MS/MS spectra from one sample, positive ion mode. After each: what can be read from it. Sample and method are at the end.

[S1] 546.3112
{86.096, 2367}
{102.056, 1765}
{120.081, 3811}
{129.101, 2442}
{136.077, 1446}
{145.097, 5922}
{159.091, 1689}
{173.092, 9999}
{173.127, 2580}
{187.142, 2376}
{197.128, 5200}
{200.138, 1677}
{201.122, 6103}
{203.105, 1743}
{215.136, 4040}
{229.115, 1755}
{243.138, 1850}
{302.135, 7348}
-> Ion formula probably C24H44N5O9+. Retention time: 206 s.
Peak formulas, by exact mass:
86.096 = C5H12N+
120.081 = C8H10N+
129.101 = C6H13N2O+
145.097 = C6H13N2O2+
159.091 = C10H11N2+
173.092 = C7H13N2O3+
197.128 = C10H17N2O2+
200.138 = C9H18N3O2+
203.105 = C11H13N3O+•
229.115 = C5H17N4O6+
243.138 = C16H19O2+
302.135 = C12H20N3O6+

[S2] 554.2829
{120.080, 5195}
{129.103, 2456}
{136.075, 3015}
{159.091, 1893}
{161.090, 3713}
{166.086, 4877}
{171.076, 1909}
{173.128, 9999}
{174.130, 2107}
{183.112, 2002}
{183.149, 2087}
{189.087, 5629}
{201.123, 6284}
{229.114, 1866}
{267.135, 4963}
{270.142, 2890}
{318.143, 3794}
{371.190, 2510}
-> Ion formula probably C25H40N5O9+. This scan alone may not settle the call. Retention time: 206 s.
Peak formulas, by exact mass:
120.080 = C8H10N+
129.103 = C6H13N2O+
136.075 = C8H10NO+
159.091 = C10H11N2+
166.086 = C9H12NO2+
171.076 = C7H11N2O3+
173.128 = C8H17N2O2+
183.112 = C7H13N5O+•
183.149 = C10H19N2O+
189.087 = C7H13N2O4+
201.123 = C9H17N2O3+
229.114 = C5H17N4O6+
267.135 = C13H19N2O4+
270.142 = C7H20N5O6+
318.143 = C16H20N3O4+
371.190 = C16H27N4O6+

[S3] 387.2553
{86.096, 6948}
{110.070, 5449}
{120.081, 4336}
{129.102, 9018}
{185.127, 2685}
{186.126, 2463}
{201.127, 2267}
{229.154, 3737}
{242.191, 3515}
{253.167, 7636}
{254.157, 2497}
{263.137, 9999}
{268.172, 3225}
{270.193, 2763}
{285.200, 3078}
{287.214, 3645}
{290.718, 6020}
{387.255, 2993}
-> Low-mass fragments fit 129.102 C6H13N2O+, 120.081 C8H10N+, 110.070 C5H8N3+, 86.096 C5H12N+. Possible markers: 120.081 (phenylalanine immonium), 110.070 (histidine immonium), 86.096 (leucine or isoleucine immonium). Retention time: 207 s.

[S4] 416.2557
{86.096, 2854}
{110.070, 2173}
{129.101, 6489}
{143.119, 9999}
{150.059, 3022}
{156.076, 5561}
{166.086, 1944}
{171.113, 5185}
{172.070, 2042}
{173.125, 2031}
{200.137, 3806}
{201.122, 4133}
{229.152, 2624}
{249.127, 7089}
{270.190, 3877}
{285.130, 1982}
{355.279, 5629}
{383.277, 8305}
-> Low-mass fragments fit 156.076 C6H10N3O2+, 86.096 C5H12N+. Possible markers: 86.096 (leucine or isoleucine immonium). Retention time: 207 s.

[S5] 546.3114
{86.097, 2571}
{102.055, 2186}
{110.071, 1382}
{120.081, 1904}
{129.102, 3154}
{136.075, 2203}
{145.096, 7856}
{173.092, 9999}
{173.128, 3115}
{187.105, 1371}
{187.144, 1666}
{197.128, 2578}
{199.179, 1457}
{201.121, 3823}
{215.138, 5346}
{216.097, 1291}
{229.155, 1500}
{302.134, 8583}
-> Ion formula probably C24H44N5O9+. Retention time: 207 s.
Peak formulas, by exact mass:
86.097 = C5H12N+
102.055 = C4H8NO2+
110.071 = C5H8N3+
120.081 = C8H10N+
129.102 = C6H13N2O+
136.075 = C8H10NO+
145.096 = C6H13N2O2+
173.092 = C7H13N2O3+
173.128 = C8H17N2O2+
187.144 = C9H19N2O2+
197.128 = C10H17N2O2+
215.138 = C10H19N2O3+
216.097 = C8H14N3O4+
229.155 = C11H21N2O3+
302.134 = C12H20N3O6+

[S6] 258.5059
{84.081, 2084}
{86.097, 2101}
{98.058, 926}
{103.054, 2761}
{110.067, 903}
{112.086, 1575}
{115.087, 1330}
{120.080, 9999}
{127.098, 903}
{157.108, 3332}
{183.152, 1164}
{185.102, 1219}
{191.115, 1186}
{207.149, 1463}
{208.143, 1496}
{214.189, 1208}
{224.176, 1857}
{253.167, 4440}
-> Unknown. Retention time: 208 s.

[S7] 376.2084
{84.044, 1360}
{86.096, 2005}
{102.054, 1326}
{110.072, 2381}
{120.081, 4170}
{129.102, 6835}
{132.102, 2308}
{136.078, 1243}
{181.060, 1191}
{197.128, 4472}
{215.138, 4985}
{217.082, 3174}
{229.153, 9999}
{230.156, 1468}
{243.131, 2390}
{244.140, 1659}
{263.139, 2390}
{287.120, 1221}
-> Low-mass fragments fit 132.102 C6H14NO2+, 129.102 C6H13N2O+, 120.081 C8H10N+, 102.054 C4H8NO2+, 86.096 C5H12N+, 84.044 C4H6NO+. Possible markers: 120.081 (phenylalanine immonium), 86.096 (leucine or isoleucine immonium). Retention time: 210 s.

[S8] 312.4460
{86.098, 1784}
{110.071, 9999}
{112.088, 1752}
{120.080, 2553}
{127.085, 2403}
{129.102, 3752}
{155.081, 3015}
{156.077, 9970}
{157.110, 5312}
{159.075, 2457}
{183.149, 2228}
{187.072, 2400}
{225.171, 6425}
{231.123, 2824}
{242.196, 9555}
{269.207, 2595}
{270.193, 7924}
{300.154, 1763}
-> No annotation. Retention time: 211 s.

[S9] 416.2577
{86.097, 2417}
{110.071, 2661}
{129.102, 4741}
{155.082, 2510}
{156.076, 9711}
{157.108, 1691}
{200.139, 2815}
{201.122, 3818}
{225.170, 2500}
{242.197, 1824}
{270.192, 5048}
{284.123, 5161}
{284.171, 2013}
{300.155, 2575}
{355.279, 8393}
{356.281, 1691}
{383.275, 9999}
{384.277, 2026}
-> Low-mass fragments fit 157.108 C6H13N4O+, 156.076 C6H10N3O2+, 129.102 C6H13N2O+, 110.071 C5H8N3+, 86.097 C5H12N+. Possible markers: 110.071 (histidine immonium), 86.097 (leucine or isoleucine immonium). Retention time: 211 s.

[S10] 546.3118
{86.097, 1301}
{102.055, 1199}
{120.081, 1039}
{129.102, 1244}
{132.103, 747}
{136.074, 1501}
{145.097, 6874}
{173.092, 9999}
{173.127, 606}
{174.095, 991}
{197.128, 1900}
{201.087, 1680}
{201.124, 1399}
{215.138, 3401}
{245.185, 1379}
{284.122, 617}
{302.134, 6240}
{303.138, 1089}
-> Ion formula probably C24H44N5O9+. Retention time: 211 s.
Peak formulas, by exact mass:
86.097 = C5H12N+
102.055 = C4H8NO2+
120.081 = C8H10N+
129.102 = C6H13N2O+
136.074 = C6H8N4+•
145.097 = C6H13N2O2+
173.092 = C7H13N2O3+
197.128 = C10H17N2O2+
201.087 = C8H13N2O4+
201.124 = C9H17N2O3+
215.138 = C10H19N2O3+
245.185 = C12H25N2O3+
302.134 = C12H20N3O6+

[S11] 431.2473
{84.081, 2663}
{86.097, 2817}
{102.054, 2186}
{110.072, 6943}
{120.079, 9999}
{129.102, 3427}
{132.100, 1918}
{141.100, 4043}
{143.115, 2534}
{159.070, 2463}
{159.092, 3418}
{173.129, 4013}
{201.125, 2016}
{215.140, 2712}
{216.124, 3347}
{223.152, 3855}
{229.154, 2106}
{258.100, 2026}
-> Low-mass fragments fit 129.102 C6H13N2O+, 86.097 C5H12N+, 84.081 C5H10N+. Possible markers: 86.097 (leucine or isoleucine immonium), 84.081 (lysine or pipecolate immonium). Retention time: 212 s.

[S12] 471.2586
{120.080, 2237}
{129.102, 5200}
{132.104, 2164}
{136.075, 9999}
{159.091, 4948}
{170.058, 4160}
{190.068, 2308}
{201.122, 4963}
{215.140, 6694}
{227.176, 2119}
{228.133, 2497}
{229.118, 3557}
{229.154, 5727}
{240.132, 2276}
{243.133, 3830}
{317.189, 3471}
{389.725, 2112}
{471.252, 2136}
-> Low-mass fragments fit 159.091 C10H11N2+, 120.080 C8H10N+. Possible markers: 159.091 (tryptophan immonium), 120.080 (phenylalanine immonium). Retention time: 214 s.

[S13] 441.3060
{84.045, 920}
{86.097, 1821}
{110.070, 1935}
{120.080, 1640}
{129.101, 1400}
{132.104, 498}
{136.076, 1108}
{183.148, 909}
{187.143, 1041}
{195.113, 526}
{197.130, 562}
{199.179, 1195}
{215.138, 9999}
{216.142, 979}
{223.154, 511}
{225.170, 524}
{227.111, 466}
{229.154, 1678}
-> Ion C22H41N4O5+, likely [M+H]+ of C22H40N4O5; structure open. This scan alone may not settle the call. Retention time: 214 s.
Peak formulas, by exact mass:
84.045 = C4H6NO+
86.097 = C5H12N+
110.070 = C5H8N3+
120.080 = C8H10N+
136.076 = C8H10NO+
187.143 = C9H19N2O2+
195.113 = C10H15N2O2+
199.179 = C11H23N2O+
215.138 = C10H19N2O3+
225.170 = C11H21N4O+
229.154 = C11H21N2O3+

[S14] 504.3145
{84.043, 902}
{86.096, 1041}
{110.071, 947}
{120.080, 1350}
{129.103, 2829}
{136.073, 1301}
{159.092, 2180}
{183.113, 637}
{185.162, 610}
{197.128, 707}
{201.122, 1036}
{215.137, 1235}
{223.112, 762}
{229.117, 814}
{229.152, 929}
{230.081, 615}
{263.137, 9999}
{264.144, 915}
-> Low-mass fragments fit 129.103 C6H13N2O+, 86.096 C5H12N+. Retention time: 216 s.

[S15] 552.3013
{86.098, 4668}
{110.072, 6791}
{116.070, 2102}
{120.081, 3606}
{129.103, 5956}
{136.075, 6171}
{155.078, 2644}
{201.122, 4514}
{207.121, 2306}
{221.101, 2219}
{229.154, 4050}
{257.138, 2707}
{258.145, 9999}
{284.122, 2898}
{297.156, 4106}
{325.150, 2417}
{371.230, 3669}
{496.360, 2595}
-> Ion formula probably C26H42N5O8+. Retention time: 216 s.
Peak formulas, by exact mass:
110.072 = C5H8N3+
116.070 = C5H10NO2+
120.081 = C8H10N+
129.103 = C6H13N2O+
136.075 = C8H10NO+
229.154 = C11H21N2O3+
258.145 = C11H20N3O4+
297.156 = C13H21N4O4+
325.150 = C14H21N4O5+

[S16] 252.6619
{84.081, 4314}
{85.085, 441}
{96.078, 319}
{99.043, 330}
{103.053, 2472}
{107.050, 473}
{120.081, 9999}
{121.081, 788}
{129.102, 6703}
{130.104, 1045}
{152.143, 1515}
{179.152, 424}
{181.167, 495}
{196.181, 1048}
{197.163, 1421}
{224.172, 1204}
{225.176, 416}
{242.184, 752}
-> Not annotated. Retention time: 217 s.

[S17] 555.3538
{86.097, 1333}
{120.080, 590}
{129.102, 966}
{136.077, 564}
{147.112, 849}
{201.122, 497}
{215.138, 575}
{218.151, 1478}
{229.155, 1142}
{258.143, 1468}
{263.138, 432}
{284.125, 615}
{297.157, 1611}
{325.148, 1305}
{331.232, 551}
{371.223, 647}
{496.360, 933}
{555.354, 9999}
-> Low-mass fragments fit 147.112 C6H15N2O2+, 129.102 C6H13N2O+, 120.080 C8H10N+, 86.097 C5H12N+. Possible markers: 120.080 (phenylalanine immonium), 86.097 (leucine or isoleucine immonium). Retention time: 218 s.

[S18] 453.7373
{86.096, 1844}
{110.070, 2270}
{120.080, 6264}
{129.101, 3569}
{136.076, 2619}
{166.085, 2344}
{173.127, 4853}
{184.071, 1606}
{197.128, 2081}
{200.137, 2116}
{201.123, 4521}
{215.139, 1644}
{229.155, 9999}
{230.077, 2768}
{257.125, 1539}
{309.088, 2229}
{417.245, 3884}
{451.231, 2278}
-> Low-mass fragments fit 136.076 C8H10NO+, 86.096 C5H12N+. Possible markers: 136.076 (tyrosine immonium). Retention time: 219 s.

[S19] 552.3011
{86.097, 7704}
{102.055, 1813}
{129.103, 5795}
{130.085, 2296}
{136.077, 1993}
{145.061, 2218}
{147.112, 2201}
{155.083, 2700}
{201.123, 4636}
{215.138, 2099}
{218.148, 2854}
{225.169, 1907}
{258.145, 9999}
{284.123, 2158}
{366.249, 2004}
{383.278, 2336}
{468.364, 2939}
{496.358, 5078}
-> Ion formula probably C26H42N5O8+. Retention time: 220 s.
Peak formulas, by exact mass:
86.097 = C5H12N+
102.055 = C4H8NO2+
129.103 = C6H13N2O+
145.061 = C5H9N2O3+
147.112 = C6H15N2O2+
201.123 = C9H17N2O3+
258.145 = C11H20N3O4+
284.123 = C12H18N3O5+
383.278 = C22H39O5+

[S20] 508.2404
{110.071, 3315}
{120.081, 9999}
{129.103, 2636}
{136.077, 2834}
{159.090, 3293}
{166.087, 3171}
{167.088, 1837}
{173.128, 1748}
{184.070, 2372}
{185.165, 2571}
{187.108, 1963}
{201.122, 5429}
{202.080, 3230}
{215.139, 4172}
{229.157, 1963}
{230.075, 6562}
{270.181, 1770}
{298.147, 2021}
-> Ion C23H34N5O8+, likely [M+H]+ of C23H33N5O8; structure open. This scan alone may not settle the call. Retention time: 221 s.
Peak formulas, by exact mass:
110.071 = C5H8N3+
120.081 = C8H10N+
173.128 = C8H17N2O2+
185.165 = C10H21N2O+
187.108 = C8H15N2O3+
215.139 = C10H19N2O3+
270.181 = C13H24N3O3+

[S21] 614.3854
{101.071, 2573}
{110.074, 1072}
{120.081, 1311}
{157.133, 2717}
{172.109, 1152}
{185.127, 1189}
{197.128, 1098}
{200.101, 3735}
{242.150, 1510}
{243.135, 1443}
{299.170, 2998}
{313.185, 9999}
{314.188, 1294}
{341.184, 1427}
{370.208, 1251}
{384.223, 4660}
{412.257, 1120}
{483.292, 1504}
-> [M+H]+ of C28H51N7O8; a weak lead is CCC(C)C(NC(=O)C(NC(=O)C(C)NC(=O)C(C)N)C(C)C)C(=O)NC(CCC(N)=O)C(=O)NC(CC(C)C)C(=O)O or something close to it. Class: Carboxylic acids and derivatives. Retention time: 223 s.
Peak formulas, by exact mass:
101.071 = C4H9N2O+
120.081 = C8H10N+
157.133 = C8H17N2O+
172.109 = C7H14N3O2+
197.128 = C10H17N2O2+
200.101 = C6H12N6O2+•
242.150 = C11H20N3O3+
243.135 = C12H15N6+
313.185 = C13H29O8+
341.184 = C17H27NO6+•
370.208 = C16H28N5O5+
384.223 = C17H30N5O5+
483.292 = C22H39N6O6+

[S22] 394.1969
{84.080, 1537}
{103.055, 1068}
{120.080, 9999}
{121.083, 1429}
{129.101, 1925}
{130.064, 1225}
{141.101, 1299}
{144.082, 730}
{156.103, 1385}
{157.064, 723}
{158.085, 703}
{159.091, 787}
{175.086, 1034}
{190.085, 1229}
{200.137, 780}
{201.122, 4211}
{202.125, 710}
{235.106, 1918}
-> [M+H]+ of C19H27N3O6; a weak lead is Leu-Phe-Asp, CC(C)CC(N)C(=O)NC(Cc1ccccc1)C(=O)NC(CC(=O)O)C(=O)O or something close to it. Retention time: 225 s.
Peak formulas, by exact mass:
84.080 = C5H10N+
103.055 = C8H7+
120.080 = C8H10N+
141.101 = C7H13N2O+
156.103 = C8H14NO2+
157.064 = C11H9O+
175.086 = C10H11N2O+
201.122 = C9H17N2O3+
235.106 = C12H15N2O3+

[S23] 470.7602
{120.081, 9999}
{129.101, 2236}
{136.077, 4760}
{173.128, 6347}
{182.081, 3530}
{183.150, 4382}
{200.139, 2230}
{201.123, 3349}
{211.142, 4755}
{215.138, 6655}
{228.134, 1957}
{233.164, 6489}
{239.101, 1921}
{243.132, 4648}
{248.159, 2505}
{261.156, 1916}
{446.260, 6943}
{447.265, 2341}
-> Low-mass fragments fit 120.081 C8H10N+. Possible markers: 120.081 (phenylalanine immonium). Retention time: 226 s.

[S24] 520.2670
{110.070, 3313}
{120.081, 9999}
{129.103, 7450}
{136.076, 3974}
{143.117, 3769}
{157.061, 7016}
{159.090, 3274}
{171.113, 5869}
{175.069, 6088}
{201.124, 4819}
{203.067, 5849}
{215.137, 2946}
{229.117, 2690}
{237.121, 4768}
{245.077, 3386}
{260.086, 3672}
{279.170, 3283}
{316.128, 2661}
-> Low-mass fragments fit 157.061 C6H9N2O3+, 136.076 C8H10NO+, 129.103 C6H13N2O+, 120.081 C8H10N+. Possible markers: 136.076 (tyrosine immonium), 120.081 (phenylalanine immonium). Retention time: 228 s.

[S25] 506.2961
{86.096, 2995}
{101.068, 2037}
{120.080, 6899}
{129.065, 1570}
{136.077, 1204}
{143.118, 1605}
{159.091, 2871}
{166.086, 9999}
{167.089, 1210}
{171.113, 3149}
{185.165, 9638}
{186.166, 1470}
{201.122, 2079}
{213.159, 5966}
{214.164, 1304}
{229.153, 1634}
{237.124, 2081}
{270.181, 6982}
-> Ion C25H40N5O6+, likely [M+H]+ of C25H39N5O6; structure open. Class: Polypeptides. Retention time: 229 s.
Peak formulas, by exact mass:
86.096 = C5H12N+
120.080 = C8H10N+
143.118 = C7H15N2O+
159.091 = C10H11N2+
166.086 = C9H12NO2+
171.113 = C8H15N2O2+
185.165 = C10H21N2O+
213.159 = C11H21N2O2+
237.124 = C12H17N2O3+
270.181 = C13H24N3O3+

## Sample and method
Sample origin: Homo sapiens
Instrument: maXis
Preparation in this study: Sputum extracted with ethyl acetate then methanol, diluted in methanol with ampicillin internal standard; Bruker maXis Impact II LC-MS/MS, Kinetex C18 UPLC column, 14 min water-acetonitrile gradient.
Material: sputum
Clinical group: cystic fibrosis
Method: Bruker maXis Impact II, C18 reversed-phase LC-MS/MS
Extract: ethyl acetate and methanol
Dataset: Longitudinal CF Sputum Samples
